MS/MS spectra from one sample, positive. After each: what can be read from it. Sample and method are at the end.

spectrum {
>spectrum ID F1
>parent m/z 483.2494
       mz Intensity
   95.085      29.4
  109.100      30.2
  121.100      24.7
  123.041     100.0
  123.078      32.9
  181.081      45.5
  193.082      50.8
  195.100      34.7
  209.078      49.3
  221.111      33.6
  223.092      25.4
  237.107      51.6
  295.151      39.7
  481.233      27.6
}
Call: Formula candidates: C27H35N2O6+, score 0.09. Eluted at 537 s.

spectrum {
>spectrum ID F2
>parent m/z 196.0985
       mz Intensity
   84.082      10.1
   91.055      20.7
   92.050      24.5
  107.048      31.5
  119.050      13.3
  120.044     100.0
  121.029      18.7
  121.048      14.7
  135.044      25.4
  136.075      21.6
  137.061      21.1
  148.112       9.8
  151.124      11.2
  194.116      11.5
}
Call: Tentative composition C10H14NO3+. Eluted at 59 s.
Fragment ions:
  137.061 = C8H9O2+ (loss of C2H5NO)
  136.075 = C8H10NO+ (loss of C2H4O2)
  135.044 = C8H7O2+ (loss of C2H7NO)
  121.029 = C7H5O2+ (loss of C3H9NO)
  120.044 = C7H6NO+ (loss of C3H8O2)
  119.050 = C8H7O+ (loss of C2H7NO2)
  107.048 = C7H7O+ (loss of C3H7NO2)
  92.050 = C6H6N+ (loss of C4H8O3)
  91.055 = C7H7+ (loss of C3H7NO3)
  84.082 = C5H10N+ (loss of C5H4O3)

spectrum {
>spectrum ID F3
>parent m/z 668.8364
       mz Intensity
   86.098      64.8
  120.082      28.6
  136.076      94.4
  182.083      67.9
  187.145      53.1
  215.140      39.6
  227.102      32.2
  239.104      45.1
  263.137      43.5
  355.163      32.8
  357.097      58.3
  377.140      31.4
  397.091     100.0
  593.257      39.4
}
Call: By mass alone: 86.098 C5H12N+. Often a marker: 86.098 (leucine or isoleucine immonium); isomers are possible. Eluted at 229 s.

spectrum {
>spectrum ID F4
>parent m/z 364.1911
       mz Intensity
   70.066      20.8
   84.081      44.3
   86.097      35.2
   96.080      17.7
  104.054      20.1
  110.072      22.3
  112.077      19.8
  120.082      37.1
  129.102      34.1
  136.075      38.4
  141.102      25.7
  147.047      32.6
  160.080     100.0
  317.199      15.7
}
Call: Formula candidates: C15H30N3O5S+, score 0.13. By mass alone: 86.097 C5H12N+, 84.081 C5H10N+, 70.066 C4H8N+. Often a marker: 86.097 (leucine or isoleucine immonium), 84.081 (lysine or pipecolate immonium), 70.066 (proline immonium); isomers are possible. Eluted at 189 s.

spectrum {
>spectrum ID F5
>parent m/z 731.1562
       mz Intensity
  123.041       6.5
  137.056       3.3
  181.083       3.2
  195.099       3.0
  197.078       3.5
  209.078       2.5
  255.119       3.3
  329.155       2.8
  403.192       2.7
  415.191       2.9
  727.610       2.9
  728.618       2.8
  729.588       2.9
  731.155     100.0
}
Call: Formula candidates: C32H31N2O18+, score 0.09. Eluted at 640 s.

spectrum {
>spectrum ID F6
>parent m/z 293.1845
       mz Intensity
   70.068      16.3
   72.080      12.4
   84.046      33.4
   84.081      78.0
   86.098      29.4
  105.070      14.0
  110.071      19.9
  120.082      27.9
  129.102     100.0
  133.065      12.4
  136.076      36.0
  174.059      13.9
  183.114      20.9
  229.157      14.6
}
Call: Formula candidates: C16H25N2O3+, score 0.71. Top candidate: [M+H]+ of C16H24N2O3. Assuming C16H25N2O3+: main product ions: 183.114 C9H15N2O2+, 136.076 C8H10NO+, 133.065 C9H9O+, 129.102 C6H13N2O+, 120.082 C8H10N+, 105.070 C8H9+, 86.098 C5H12N+, 84.081 C5H10N+, 84.046 C4H6NO+, 72.080 C4H10N+. Eluted at 165 s.

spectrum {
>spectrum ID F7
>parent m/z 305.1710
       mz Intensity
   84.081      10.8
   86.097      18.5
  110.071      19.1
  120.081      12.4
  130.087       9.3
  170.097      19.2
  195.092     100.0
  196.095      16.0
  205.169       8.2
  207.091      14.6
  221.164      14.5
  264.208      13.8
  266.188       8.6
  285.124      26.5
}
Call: By mass alone: 86.097 C5H12N+, 84.081 C5H10N+. Often a marker: 86.097 (leucine or isoleucine immonium); isomers are possible. Eluted at 165 s.

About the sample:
Species: Mus musculus
MS platform: maXis
Preparation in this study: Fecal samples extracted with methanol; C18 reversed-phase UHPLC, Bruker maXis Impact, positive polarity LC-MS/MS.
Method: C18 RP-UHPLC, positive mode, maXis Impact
Extract: methanol
Material: feces
Study: SEED Mouse Fecal
MassIVE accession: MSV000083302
